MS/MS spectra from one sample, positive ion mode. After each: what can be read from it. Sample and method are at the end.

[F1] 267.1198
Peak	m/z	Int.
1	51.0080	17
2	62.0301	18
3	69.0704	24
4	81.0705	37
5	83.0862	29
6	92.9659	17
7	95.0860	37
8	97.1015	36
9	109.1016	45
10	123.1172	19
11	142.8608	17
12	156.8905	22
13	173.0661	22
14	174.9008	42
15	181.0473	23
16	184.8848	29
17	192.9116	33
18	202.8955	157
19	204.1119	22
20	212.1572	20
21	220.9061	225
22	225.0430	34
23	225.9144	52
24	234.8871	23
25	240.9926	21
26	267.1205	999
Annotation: Ion formula probably C12H20NaO5+. Another ion of the same compound would help confirm this. tR 7.2 min.

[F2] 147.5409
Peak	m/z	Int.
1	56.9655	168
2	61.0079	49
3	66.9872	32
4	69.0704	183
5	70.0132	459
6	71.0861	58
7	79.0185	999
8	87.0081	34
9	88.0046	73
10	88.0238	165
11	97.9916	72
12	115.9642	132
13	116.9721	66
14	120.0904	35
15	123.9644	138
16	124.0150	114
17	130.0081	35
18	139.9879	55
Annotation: Formula: undetermined. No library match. tR 6.8 min.

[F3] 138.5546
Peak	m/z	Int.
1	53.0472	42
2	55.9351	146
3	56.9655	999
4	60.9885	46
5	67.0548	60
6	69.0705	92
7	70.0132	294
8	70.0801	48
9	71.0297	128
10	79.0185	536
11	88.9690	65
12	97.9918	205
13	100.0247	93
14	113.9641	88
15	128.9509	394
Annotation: Formula: undetermined. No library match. tR 6.7 min.

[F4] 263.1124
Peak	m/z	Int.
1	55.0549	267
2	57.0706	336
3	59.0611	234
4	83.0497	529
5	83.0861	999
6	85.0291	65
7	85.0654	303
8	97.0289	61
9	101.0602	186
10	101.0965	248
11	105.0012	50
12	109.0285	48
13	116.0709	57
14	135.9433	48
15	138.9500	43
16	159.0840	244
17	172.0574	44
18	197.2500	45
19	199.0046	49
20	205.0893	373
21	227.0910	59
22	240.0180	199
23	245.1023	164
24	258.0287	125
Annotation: Precursor loses H2O to 245.1023, C6H10O5 to 101.0602, C6H12O6 to 83.0497. Assigned ions: 85.0654 C5H9O+, 83.0861 C6H11+, 83.0497 C5H7O+, 57.0706 C4H9+. Likely formula C11H18O7 ([M+H]+, ion C11H19O7+). tR 7.0 min.

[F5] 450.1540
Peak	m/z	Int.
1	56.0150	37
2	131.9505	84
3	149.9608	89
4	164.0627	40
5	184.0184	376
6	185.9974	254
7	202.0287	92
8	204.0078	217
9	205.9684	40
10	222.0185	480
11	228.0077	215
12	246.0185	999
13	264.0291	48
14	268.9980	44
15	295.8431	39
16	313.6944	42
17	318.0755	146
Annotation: Tentative formulas, best first: C17H28N3O9S+ (83% of fragment height). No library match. tR 6.8 min.

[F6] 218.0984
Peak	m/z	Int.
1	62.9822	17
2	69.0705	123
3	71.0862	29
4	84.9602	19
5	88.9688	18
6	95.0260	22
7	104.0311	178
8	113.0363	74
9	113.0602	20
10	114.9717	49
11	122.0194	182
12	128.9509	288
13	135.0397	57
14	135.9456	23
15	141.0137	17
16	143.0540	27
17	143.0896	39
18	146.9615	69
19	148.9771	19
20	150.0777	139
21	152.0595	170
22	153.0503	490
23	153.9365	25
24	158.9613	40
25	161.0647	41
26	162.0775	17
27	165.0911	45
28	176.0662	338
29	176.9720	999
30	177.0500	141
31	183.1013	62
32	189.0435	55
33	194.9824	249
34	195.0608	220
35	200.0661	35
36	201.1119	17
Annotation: By mass alone: 150.0777 C6H8N5+. Formula: undetermined. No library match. tR 6.9 min.

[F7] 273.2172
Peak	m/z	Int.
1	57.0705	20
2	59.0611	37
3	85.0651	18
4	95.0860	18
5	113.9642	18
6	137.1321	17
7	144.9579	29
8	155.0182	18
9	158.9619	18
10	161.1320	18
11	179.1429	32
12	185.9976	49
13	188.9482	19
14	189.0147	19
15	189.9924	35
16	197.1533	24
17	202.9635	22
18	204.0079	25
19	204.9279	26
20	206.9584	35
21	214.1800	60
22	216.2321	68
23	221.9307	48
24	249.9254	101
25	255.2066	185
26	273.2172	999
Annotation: Precursor loses H2O to 255.2066. By mass alone: 95.0860 C7H11+, 85.0651 C5H9O+, 59.0611 C2H7N2+, 57.0705 C4H9+. Formula: undetermined. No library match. tR 7.1 min.

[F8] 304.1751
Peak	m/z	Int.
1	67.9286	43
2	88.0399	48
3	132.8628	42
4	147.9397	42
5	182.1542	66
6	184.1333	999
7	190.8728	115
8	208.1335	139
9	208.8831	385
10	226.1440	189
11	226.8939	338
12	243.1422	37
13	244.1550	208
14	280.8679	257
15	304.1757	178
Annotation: Precursor loses C2H4O2 to 244.1550. Ion formula probably C14H26NO6+. tR 7.3 min.
Candidates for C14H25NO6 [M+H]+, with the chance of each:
- CC(C)CC1CC(=O)N(CC2(O)OCC(O)C(O)C2O)C1 0.34
- CC(C)CC1CCN(CC2(O)OCC(O)C(O)C2O)C1=O 0.07
- CCCCC1CCN(CC2(O)OCC(O)C(O)C2O)C1=O 0.07
- something else 0.52

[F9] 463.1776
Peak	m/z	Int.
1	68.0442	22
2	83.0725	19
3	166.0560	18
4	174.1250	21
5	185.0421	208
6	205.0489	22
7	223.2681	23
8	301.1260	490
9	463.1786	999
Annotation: Precursor loses C6H10O5 to 301.1260. Main product ions: 301.1260 C12H22NaO7+, 185.0421 C6H10NaO5+. Ion formula probably C18H32NaO12+. tR 7.4 min.
Candidates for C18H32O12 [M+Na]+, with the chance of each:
- CCCCCC(=O)OCC1OC(OC2OC(CO)C(O)C(O)C2O)C(O)C(O)C1O 0.18
- CC(C)(C)C(=O)COC1C(OC2(CO)OC(CO)C(O)C2O)OC(CO)C(O)C1O 0.05
- CC(C)CCC(=O)OC1C(OC2(CO)OC(CO)C(O)C2O)OC(CO)C(O)C1O 0.04
- something else 0.73

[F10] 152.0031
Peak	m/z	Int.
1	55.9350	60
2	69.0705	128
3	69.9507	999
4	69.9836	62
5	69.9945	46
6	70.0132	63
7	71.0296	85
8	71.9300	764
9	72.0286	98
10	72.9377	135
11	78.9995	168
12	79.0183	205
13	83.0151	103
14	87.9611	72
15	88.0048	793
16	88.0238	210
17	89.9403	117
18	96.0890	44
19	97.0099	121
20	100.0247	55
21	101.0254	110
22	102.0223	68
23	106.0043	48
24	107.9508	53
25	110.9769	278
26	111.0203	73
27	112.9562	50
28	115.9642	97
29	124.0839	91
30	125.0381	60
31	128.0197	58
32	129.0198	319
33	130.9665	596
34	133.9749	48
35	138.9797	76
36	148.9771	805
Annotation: By mass alone: 79.0183 C5H3O+. Formula: undetermined. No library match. tR 6.8 min.

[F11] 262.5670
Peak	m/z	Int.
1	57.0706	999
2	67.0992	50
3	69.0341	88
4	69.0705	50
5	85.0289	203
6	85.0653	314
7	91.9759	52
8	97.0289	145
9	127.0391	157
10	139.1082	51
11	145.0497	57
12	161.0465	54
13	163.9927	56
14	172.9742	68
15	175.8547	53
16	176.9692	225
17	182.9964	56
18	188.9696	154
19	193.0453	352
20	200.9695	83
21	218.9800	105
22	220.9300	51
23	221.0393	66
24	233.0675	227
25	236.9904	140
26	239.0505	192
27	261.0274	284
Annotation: By mass alone: 57.0706 C4H9+. Formula: undetermined. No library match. tR 7.1 min.

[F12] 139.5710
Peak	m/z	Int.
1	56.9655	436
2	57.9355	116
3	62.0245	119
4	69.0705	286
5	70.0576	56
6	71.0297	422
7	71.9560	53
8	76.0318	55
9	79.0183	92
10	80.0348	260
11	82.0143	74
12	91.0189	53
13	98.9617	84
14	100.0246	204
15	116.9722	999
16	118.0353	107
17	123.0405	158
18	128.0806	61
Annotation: Formula: undetermined. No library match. tR 6.9 min.

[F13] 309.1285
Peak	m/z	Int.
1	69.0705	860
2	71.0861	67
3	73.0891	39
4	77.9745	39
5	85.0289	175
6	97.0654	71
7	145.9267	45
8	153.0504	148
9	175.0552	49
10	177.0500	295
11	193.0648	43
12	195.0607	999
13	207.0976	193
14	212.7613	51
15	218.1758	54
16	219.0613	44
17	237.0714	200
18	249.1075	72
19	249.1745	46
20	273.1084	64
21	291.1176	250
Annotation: By mass alone: 97.0654 C6H9O+, 85.0289 C4H5O2+, 71.0861 C5H11+, 69.0705 C5H9+. Formula: undetermined. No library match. tR 6.8 min.

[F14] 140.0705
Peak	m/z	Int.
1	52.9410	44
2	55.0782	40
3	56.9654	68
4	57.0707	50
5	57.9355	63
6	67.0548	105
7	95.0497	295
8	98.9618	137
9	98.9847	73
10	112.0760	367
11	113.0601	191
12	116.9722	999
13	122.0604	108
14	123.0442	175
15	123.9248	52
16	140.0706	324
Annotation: Precursor loses NH3 to 123.0442, HCN to 113.0601, CO to 112.0760, CH3NO to 95.0497. Main product ions: 112.0760 C6H10NO+, 95.0497 C6H7O+. Ion formula probably C7H10NO2+. tR 7.0 min.

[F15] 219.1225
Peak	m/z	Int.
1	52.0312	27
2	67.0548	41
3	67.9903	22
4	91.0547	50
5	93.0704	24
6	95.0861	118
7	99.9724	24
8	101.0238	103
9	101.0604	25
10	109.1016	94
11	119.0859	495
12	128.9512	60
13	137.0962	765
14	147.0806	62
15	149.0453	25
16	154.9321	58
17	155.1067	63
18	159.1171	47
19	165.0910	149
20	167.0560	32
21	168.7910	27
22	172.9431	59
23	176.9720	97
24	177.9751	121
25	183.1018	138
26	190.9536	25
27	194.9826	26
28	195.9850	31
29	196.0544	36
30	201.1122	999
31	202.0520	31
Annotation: Precursor loses H2O to 201.1122, 2 H2O to 183.1018, 3 H2O to 165.0910. Fragments: 201.1122 C10H17O4+, 183.1018 C10H15O3+, 165.0910 C10H13O2+, 137.0962 C9H13O+, 119.0859 C9H11+, 95.0861 C7H11+. Tentatively 4-hydroxydecanedioic acid, O=C(O)CCCCCC(O)CCC(=O)O or a related isomer (C10H18O5, [M+H]+). Likely class: Hydroxy acids and derivatives. tR 7.7 min.
Candidates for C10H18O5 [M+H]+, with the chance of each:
- Hydroxysebacic acid, O=C(O)CCCCCCC(O)CC(=O)O 0.30
- 4-hydroxydecanedioic acid, O=C(O)CCCCCC(O)CCC(=O)O 0.05
- 5-Hydroxysebacate, O=C(O)CCCCC(O)CCCC(=O)O 0.05
- 2-Hydroxydecanedioic acid, O=C(O)CCCCCCCC(O)C(=O)O 0.03
- something else 0.57

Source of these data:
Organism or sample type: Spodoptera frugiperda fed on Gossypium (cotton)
Instrument: Q Exactive
Preparation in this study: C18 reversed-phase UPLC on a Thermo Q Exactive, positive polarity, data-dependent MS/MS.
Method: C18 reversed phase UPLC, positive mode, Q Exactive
Material: larval faeces
Data set: Massive Cotton pos gutcontent faeces
Accession: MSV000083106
